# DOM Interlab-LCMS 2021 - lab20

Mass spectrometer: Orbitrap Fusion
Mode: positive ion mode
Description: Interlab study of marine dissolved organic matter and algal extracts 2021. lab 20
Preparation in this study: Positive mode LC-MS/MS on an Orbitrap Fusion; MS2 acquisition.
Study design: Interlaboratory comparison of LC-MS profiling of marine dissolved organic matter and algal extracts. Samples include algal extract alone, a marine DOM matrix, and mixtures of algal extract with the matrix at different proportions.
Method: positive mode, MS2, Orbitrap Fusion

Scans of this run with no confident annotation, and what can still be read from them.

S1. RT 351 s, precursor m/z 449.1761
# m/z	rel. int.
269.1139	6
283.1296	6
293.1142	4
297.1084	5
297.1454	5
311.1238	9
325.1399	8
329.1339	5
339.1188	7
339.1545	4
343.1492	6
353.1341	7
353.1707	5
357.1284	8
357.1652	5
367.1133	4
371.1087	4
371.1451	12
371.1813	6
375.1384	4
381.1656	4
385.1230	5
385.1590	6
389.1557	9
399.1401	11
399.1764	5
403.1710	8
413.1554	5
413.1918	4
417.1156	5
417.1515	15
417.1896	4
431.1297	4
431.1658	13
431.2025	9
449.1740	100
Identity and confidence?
C23H29O9+; most likely C23H28O9 as [M+H]+. No structure assigned. Estimated probability 0.75.
Annotated peaks: m/z 449.1740 precursor | m/z 431.1658 C23H27O8+ (loss of H2O) | m/z 413.1554 C23H25O7+ (loss of 2 H2O) | m/z 403.1710 C22H27O7+ (loss of CH2O2) | m/z 399.1401 C22H23O7+ (loss of CH6O2) | m/z 389.1557 C21H25O7+ (loss of C2H4O2) | m/z 385.1590 C22H25O6+ (loss of CH2O2 + H2O) | m/z 385.1230 C21H21O7+ (loss of C2H8O2) | m/z 375.1384 C20H23O7+ (loss of C3H6O2) | m/z 371.1813 C22H27O5+ (loss of CH2O4) | m/z 371.1451 C21H23O6+ (loss of C2H6O3) | m/z 371.1087 C20H19O7+ (loss of C3H10O2) | m/z 367.1133 C21H19O6+ (loss of C2H10O3) | m/z 357.1652 C21H25O5+ (loss of C2H4O4) | m/z 357.1284 C20H21O6+ (loss of C3H8O3) | m/z 353.1707 C22H25O4+ (loss of CH4O5) | m/z 353.1341 C21H21O5+ (loss of C2H8O4) | m/z 343.1492 C20H23O5+ | m/z 339.1545 C21H23O4+ | m/z 339.1188 C20H19O5+ | m/z 329.1339 C19H21O5+ | m/z 325.1399 C20H21O4+ | m/z 311.1238 C19H19O4+ | m/z 297.1454 C19H21O3+ | m/z 297.1084 C18H17O4+ | m/z 283.1296 C18H19O3+ | m/z 269.1139 C17H17O3+

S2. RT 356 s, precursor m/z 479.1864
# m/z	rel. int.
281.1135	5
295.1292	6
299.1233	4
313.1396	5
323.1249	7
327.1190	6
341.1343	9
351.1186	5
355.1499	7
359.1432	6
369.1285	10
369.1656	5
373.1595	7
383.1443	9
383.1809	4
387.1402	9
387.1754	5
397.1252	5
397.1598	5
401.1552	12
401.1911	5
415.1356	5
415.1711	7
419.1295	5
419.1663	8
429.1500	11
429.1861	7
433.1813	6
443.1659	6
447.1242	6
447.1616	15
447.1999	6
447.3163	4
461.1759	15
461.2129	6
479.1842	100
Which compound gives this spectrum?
C24H31O10+; most likely C24H30O10 as [M+H]+. No structure assigned. Estimated probability 0.71.
Annotated peaks: m/z 479.1842 precursor | m/z 461.1759 C24H29O9+ (loss of H2O) | m/z 443.1659 C24H27O8+ (loss of 2 H2O) | m/z 433.1813 C23H29O8+ (loss of CH2O2) | m/z 429.1500 C23H25O8+ (loss of CH6O2) | m/z 419.1663 C22H27O8+ (loss of C2H4O2) | m/z 419.1295 C21H23O9+ (loss of C3H8O) | m/z 415.1711 C23H27O7+ (loss of CH2O2 + H2O) | m/z 401.1911 C23H29O6+ (loss of CH2O4) | m/z 401.1552 C22H25O7+ (loss of C2H6O3) | m/z 397.1598 C23H25O6+ (loss of CH6O4) | m/z 387.1754 C22H27O6+ (loss of C2H4O4) | m/z 387.1402 C21H23O7+ (loss of C3H8O3) | m/z 383.1809 C23H27O5+ (loss of CH4O5) | m/z 383.1443 C22H23O6+ (loss of C2H8O4) | m/z 373.1595 C21H25O6+ | m/z 369.1656 C22H25O5+ | m/z 369.1285 C21H21O6+ | m/z 355.1499 C21H23O5+ | m/z 351.1186 C21H19O5+ | m/z 341.1343 C20H21O5+ | m/z 327.1190 C19H19O5+ | m/z 313.1396 C19H21O4+ | m/z 299.1233 C18H19O4+ | m/z 295.1292 C19H19O3+ | m/z 281.1135 C18H17O3+

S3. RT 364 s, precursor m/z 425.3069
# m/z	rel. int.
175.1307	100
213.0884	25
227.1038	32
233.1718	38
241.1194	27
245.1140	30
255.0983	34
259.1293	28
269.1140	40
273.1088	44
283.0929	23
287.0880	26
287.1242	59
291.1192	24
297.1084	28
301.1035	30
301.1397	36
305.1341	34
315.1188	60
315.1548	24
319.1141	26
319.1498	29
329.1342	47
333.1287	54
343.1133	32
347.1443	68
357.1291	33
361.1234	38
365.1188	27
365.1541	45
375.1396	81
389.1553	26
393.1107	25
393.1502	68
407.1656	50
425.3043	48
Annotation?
Best ion formula, uncertain: C21H45O8+. This scan alone may not settle the call. Much of the strong signal is not assigned to this ion.

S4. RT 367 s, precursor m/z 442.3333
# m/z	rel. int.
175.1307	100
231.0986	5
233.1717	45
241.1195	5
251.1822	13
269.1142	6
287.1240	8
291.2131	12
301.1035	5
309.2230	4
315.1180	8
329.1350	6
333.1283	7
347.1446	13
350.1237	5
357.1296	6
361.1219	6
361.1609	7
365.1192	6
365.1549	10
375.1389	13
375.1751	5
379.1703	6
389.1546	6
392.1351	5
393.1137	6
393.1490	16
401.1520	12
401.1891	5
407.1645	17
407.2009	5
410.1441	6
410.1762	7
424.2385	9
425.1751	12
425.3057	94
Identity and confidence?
C21H48NO8+; most likely C21H44O8 as [M+NH4]+. No structure assigned. Likely class: Organooxygen compounds. Estimated probability 0.88.
Annotated peaks: m/z 425.3057 C21H45O8+ (loss of NH3) | m/z 309.2230 C15H33O6+ | m/z 251.1822 C12H27O5+ | m/z 233.1717 C12H25O4+ | m/z 175.1307 C9H19O3+

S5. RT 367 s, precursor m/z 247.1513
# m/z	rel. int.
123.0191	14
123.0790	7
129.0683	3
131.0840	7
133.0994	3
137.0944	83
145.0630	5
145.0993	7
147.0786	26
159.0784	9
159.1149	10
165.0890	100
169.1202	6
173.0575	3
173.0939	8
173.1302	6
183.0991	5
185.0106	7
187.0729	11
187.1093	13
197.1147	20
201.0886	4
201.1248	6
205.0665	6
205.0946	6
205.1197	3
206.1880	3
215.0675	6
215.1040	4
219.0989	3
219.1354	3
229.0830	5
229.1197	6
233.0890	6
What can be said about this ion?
C12H23O5+; most likely C12H22O5 as [M+H]+. No structure assigned. Estimated probability 0.84.
Annotated peaks: m/z 197.1147 C11H17O3+ (loss of CH6O2) | m/z 183.0991 C10H15O3+ (loss of C2H8O2) | m/z 169.1202 C10H17O2+ (loss of C2H6O3) | m/z 165.0890 C10H13O2+ (loss of C2H10O3) | m/z 159.0784 C11H11O+ (loss of CH12O4) | m/z 147.0786 C10H11O+ | m/z 145.0993 C11H13+ | m/z 145.0630 C10H9O+ | m/z 137.0944 C9H13O+ | m/z 131.0840 C10H11+ | m/z 123.0790 C8H11O+

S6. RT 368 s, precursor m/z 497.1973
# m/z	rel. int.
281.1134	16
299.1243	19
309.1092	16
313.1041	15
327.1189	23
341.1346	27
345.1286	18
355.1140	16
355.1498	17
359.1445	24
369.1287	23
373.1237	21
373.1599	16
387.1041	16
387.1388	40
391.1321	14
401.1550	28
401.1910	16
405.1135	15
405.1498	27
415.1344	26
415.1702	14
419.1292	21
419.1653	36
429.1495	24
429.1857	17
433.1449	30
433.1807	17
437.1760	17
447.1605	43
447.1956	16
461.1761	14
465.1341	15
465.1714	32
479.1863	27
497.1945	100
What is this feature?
Best ion formula, uncertain: C24H33O11+. Estimated probability 0.79.
Annotated peaks: m/z 497.1945 precursor | m/z 479.1863 C24H31O10+ (loss of H2O) | m/z 465.1714 C23H29O10+ (loss of CH4O) | m/z 461.1761 C24H29O9+ (loss of 2 H2O) | m/z 447.1605 C23H27O9+ (loss of CH6O2) | m/z 437.1760 C22H29O9+ (loss of C2H4O2) | m/z 433.1807 C23H29O8+ (loss of CH2O2 + H2O) | m/z 433.1449 C22H25O9+ (loss of C2H8O2) | m/z 429.1495 C23H25O8+ (loss of CH8O3) | m/z 419.1653 C22H27O8+ (loss of C2H6O3) | m/z 419.1292 C21H23O9+ (loss of C3H10O2) | m/z 415.1702 C23H27O7+ (loss of CH6O4) | m/z 415.1344 C22H23O8+ (loss of C2H10O3) | m/z 405.1498 C21H25O8+ (loss of C3H8O3) | m/z 401.1910 C23H29O6+ (loss of CH4O5) | m/z 401.1550 C22H25O7+ (loss of C2H8O4) | m/z 387.1388 C21H23O7+ | m/z 373.1599 C21H25O6+ | m/z 369.1287 C21H21O6+ | m/z 359.1445 C20H23O6+ | m/z 355.1498 C21H23O5+ | m/z 345.1286 C19H21O6+ | m/z 299.1243 C18H19O4+

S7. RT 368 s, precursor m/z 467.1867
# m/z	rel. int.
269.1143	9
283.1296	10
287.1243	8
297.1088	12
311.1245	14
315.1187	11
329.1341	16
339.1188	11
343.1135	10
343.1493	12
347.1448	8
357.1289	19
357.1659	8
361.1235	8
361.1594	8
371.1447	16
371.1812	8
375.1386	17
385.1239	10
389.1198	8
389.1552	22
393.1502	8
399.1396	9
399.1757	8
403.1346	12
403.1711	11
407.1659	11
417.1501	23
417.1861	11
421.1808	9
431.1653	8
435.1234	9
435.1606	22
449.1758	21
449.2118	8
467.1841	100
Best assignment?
C23H31O10+; most likely C23H30O10 as [M+H]+. No structure assigned. Estimated probability 0.86.
Annotated peaks: m/z 467.1841 precursor | m/z 449.1758 C23H29O9+ (loss of H2O) | m/z 435.1606 C22H27O9+ (loss of CH4O) | m/z 431.1653 C23H27O8+ (loss of 2 H2O) | m/z 421.1808 C22H29O8+ (loss of CH2O2) | m/z 417.1501 C22H25O8+ (loss of CH6O2) | m/z 407.1659 C21H27O8+ (loss of C2H4O2) | m/z 403.1711 C22H27O7+ (loss of CH2O2 + H2O) | m/z 403.1346 C21H23O8+ (loss of C2H8O2) | m/z 399.1396 C22H23O7+ (loss of CH8O3) | m/z 393.1502 C20H25O8+ (loss of C3H6O2) | m/z 389.1552 C21H25O7+ (loss of C2H6O3) | m/z 389.1198 C20H21O8+ (loss of C3H10O2) | m/z 385.1239 C21H21O7+ (loss of C2H10O3) | m/z 375.1386 C20H23O7+ (loss of C3H8O3) | m/z 371.1812 C22H27O5+ (loss of CH4O5) | m/z 371.1447 C21H23O6+ (loss of C2H8O4) | m/z 361.1594 C20H25O6+ | m/z 361.1235 C19H21O7+ | m/z 357.1659 C21H25O5+ | m/z 357.1289 C20H21O6+ | m/z 347.1448 C19H23O6+ | m/z 343.1493 C20H23O5+ | m/z 339.1188 C20H19O5+ | m/z 329.1341 C19H21O5+ | m/z 315.1187 C18H19O5+ | m/z 287.1243 C17H19O4+ | m/z 283.1296 C18H19O3+ | m/z 269.1143 C17H17O3+

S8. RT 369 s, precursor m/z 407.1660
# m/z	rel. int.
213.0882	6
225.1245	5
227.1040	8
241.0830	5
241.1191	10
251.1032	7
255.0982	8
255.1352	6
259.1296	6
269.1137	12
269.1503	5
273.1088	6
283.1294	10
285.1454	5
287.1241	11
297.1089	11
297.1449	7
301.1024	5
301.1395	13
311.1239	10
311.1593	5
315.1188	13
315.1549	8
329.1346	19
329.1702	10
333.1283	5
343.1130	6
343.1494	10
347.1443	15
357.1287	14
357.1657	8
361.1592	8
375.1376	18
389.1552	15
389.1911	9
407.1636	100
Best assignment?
Best ion formula, uncertain: C21H27O8+. Estimated probability 0.88.
Annotated peaks: m/z 407.1636 precursor | m/z 389.1552 C21H25O7+ (loss of H2O) | m/z 361.1592 C20H25O6+ (loss of CH2O2) | m/z 357.1287 C20H21O6+ (loss of CH6O2) | m/z 347.1443 C19H23O6+ (loss of C2H4O2) | m/z 343.1494 C20H23O5+ (loss of CH2O2 + H2O) | m/z 343.1130 C19H19O6+ (loss of C2H8O2) | m/z 333.1283 C18H21O6+ (loss of C3H6O2) | m/z 329.1702 C20H25O4+ (loss of CH2O4) | m/z 329.1346 C19H21O5+ (loss of C2H6O3) | m/z 315.1549 C19H23O4+ (loss of C2H4O4) | m/z 315.1188 C18H19O5+ (loss of C3H8O3) | m/z 311.1239 C19H19O4+ (loss of C2H8O4) | m/z 301.1395 C18H21O4+ | m/z 301.1024 C17H17O5+ | m/z 297.1449 C19H21O3+ | m/z 297.1089 C18H17O4+ | m/z 287.1241 C17H19O4+ | m/z 285.1454 C18H21O3+ | m/z 283.1294 C18H19O3+ | m/z 273.1088 C16H17O4+ | m/z 269.1503 C18H21O2+ | m/z 269.1137 C17H17O3+ | m/z 259.1296 C16H19O3+ | m/z 255.1352 C17H19O2+ | m/z 255.0982 C16H15O3+ | m/z 241.1191 C16H17O2+ | m/z 241.0830 C15H13O3+ | m/z 227.1040 C15H15O2+ | m/z 225.1245 C16H17O+ | m/z 213.0882 C14H13O2+

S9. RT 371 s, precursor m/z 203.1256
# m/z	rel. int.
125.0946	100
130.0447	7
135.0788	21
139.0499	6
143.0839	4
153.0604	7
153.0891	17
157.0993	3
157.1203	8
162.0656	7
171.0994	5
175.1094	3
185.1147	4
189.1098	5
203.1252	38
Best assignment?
[M+H]+ of C10H18O4; a weak lead is COC(=O)CCCCCCCC(=O)O or something close to it. Estimated probability 0.51.
Annotated peaks: m/z 203.1252 precursor | m/z 189.1098 C9H17O4+ (loss of CH2) | m/z 171.0994 C9H15O3+ (loss of CH4O) | m/z 157.1203 C9H17O2+ (loss of CH2O2) | m/z 153.0891 C9H13O2+ (loss of CH6O2) | m/z 135.0788 C9H11O+ (loss of CH8O3) | m/z 125.0946 C8H13O+ (loss of C2H6O3)
Ranked candidates for C10H18O4 [M+H]+: COC(=O)CCCCCCCC(=O)O: 21% | Sebacic acid, O=C(O)CCCCCCCCC(=O)O: 9% | not listed: 70%

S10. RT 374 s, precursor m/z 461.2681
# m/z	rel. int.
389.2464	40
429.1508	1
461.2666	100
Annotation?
C21H42NaO9+; most likely C21H42O9 as [M+Na]+. No structure assigned. This ion alone may not settle the call. Estimated probability 0.75.
Annotated peaks: m/z 461.2666 precursor | m/z 389.2464 C18H38NaO7+ (loss of C3H4O2)

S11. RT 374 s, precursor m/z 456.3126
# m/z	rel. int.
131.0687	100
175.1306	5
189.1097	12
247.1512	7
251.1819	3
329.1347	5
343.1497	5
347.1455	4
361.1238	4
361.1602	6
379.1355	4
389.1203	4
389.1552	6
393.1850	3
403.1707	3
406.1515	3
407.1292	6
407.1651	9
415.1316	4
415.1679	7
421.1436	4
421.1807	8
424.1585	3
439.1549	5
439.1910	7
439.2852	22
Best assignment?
C21H46NO9+; most likely C21H42O9 as [M+NH4]+. No structure assigned. Estimated probability 0.80.
Annotated peaks: m/z 439.2852 C21H43O9+ (loss of NH3) | m/z 247.1512 C12H23O5+ | m/z 189.1097 C9H17O4+ | m/z 175.1306 C9H19O3+ | m/z 131.0687 C6H11O3+

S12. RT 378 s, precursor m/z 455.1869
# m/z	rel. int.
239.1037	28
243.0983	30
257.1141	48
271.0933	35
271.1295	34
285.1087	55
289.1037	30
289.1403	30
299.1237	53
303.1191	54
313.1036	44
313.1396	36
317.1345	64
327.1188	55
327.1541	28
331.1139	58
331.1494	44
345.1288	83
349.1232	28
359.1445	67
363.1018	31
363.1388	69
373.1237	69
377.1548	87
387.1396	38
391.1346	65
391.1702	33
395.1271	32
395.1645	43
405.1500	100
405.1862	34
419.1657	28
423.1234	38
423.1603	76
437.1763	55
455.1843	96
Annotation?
C22H31O10+; most likely C22H30O10 as [M+H]+. No structure assigned. Estimated probability 0.79.
Annotated peaks: m/z 455.1843 precursor | m/z 437.1763 C22H29O9+ (loss of H2O) | m/z 423.1603 C21H27O9+ (loss of CH4O) | m/z 419.1657 C22H27O8+ (loss of 2 H2O) | m/z 405.1500 C21H25O8+ (loss of CH6O2) | m/z 395.1645 C20H27O8+ (loss of C2H4O2) | m/z 391.1702 C21H27O7+ (loss of CH2O2 + H2O) | m/z 391.1346 C20H23O8+ (loss of C2H8O2) | m/z 387.1396 C21H23O7+ (loss of CH8O3) | m/z 377.1548 C20H25O7+ (loss of C2H6O3) | m/z 373.1237 C20H21O7+ (loss of C2H10O3) | m/z 363.1388 C19H23O7+ (loss of C3H8O3) | m/z 359.1445 C20H23O6+ (loss of C2H8O4) | m/z 349.1232 C18H21O7+ | m/z 345.1288 C19H21O6+ | m/z 331.1494 C19H23O5+ | m/z 327.1541 C20H23O4+ | m/z 327.1188 C19H19O5+ | m/z 317.1345 C18H21O5+ | m/z 313.1396 C19H21O4+ | m/z 303.1191 C17H19O5+ | m/z 289.1403 C17H21O4+ | m/z 289.1037 C16H17O5+ | m/z 271.1295 C17H19O3+ | m/z 257.1141 C16H17O3+ | m/z 243.0983 C15H15O3+ | m/z 239.1037 C16H15O2+

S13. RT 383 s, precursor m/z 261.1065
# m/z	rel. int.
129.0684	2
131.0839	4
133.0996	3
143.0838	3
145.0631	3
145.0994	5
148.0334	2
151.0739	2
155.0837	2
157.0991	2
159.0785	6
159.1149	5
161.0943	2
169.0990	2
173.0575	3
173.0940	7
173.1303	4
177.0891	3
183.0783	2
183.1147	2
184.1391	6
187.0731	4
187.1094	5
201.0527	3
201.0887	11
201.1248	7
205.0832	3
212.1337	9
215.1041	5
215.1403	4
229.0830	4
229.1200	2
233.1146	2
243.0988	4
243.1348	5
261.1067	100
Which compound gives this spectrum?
C13H18NaO4+; most likely C13H18O4 as [M+Na]+. No structure assigned. This ion alone may not settle the call. Estimated probability 0.72.
Annotated peaks: m/z 261.1067 precursor | m/z 205.0832 C12H13O3+ (loss of CH5NaO) | m/z 201.0887 C13H13O2+ (loss of H5NaO2) | m/z 187.1094 C13H15O+ (loss of H3NaO3) | m/z 187.0731 C12H11O2+ (loss of CH7NaO2) | m/z 183.0783 C13H11O+ (loss of H7NaO3) | m/z 177.0891 C11H13O2+ (loss of C2H5NaO2) | m/z 173.0940 C12H13O+ (loss of CH5NaO3) | m/z 173.0575 C11H9O2+ (loss of C2H9NaO2) | m/z 169.0990 C13H13+ (loss of H5NaO4) | m/z 161.0943 C11H13O+ | m/z 159.1149 C12H15+ | m/z 159.0785 C11H11O+ | m/z 157.0991 C12H13+ | m/z 155.0837 C12H11+ | m/z 151.0739 C9H11O2+ | m/z 145.0994 C11H13+ | m/z 145.0631 C10H9O+ | m/z 143.0838 C11H11+ | m/z 133.0996 C10H13+ | m/z 131.0839 C10H11+ | m/z 129.0684 C10H9+

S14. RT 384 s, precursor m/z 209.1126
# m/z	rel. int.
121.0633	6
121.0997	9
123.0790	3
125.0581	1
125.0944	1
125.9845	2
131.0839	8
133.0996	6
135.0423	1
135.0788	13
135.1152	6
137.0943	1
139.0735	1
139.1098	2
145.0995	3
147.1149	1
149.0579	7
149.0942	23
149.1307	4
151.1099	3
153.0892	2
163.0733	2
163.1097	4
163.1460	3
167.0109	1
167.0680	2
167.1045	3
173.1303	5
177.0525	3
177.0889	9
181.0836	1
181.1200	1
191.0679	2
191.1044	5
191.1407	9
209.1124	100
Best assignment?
C10H18NaO3+; most likely C10H18O3 as [M+Na]+. No structure assigned. Estimated probability 0.71.
Annotated peaks: m/z 209.1124 precursor | m/z 167.1045 C10H15O2+ (loss of H3NaO) | m/z 153.0892 C9H13O2+ (loss of CH5NaO) | m/z 151.1099 C10H15O+ (loss of H3NaO2) | m/z 149.0942 C10H13O+ (loss of H5NaO2) | m/z 139.1098 C9H15O+ (loss of CH3NaO2) | m/z 139.0735 C8H11O2+ (loss of C2H7NaO) | m/z 137.0943 C9H13O+ (loss of CH5NaO2) | m/z 135.1152 C10H15+ (loss of H3NaO3) | m/z 135.0788 C9H11O+ (loss of CH7NaO2) | m/z 133.0996 C10H13+ (loss of H5NaO3) | m/z 131.0839 C10H11+ (loss of H7NaO3) | m/z 125.0944 C8H13O+ (loss of C2H5NaO2) | m/z 125.0581 C7H9O2+ (loss of C3H9NaO) | m/z 123.0790 C8H11O+ (loss of C2H7NaO2) | m/z 121.0997 C9H13+ (loss of CH5NaO3) | m/z 121.0633 C8H9O+ (loss of C2H9NaO2)

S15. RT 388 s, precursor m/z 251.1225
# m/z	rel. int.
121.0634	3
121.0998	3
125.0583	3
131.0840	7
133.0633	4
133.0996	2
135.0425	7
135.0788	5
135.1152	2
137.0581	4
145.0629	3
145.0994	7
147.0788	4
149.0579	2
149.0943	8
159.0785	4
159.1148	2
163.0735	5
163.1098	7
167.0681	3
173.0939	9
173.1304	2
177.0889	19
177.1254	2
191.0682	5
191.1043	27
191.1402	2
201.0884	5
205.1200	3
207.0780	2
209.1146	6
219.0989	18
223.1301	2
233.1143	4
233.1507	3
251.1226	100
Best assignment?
C12H20NaO4+; most likely C12H20O4 as [M+Na]+. No structure assigned. Estimated probability 0.89.
Annotated peaks: m/z 251.1226 precursor | m/z 209.1146 C12H17O3+ (loss of H3NaO) | m/z 191.1043 C12H15O2+ (loss of H5NaO2) | m/z 177.1254 C12H17O+ (loss of H3NaO3) | m/z 177.0889 C11H13O2+ (loss of CH7NaO2) | m/z 173.0939 C12H13O+ (loss of H7NaO3) | m/z 167.0681 C9H11O3+ (loss of C3H9NaO) | m/z 163.1098 C11H15O+ (loss of CH5NaO3) | m/z 163.0735 C10H11O2+ (loss of C2H9NaO2) | m/z 159.1148 C12H15+ (loss of H5NaO4) | m/z 159.0785 C11H11O+ (loss of CH9NaO3) | m/z 149.0943 C10H13O+ | m/z 149.0579 C9H9O2+ | m/z 147.0788 C10H11O+ | m/z 145.0994 C11H13+ | m/z 145.0629 C10H9O+ | m/z 137.0581 C8H9O2+ | m/z 135.1152 C10H15+ | m/z 135.0788 C9H11O+ | m/z 135.0425 C8H7O2+ | m/z 133.0996 C10H13+ | m/z 133.0633 C9H9O+ | m/z 131.0840 C10H11+ | m/z 125.0583 C7H9O2+ | m/z 121.0998 C9H13+ | m/z 121.0634 C8H9O+

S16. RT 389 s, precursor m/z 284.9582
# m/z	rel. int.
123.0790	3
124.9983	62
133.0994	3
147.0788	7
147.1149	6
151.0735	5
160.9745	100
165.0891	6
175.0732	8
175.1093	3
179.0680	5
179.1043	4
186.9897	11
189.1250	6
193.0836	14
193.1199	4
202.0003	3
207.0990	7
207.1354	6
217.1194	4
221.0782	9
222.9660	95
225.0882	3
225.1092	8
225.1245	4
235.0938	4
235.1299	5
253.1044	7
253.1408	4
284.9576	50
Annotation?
C6H13Cl3O4P+; most likely C6H12Cl3O4P as [M+H]+. No structure assigned. Estimated probability 0.78.
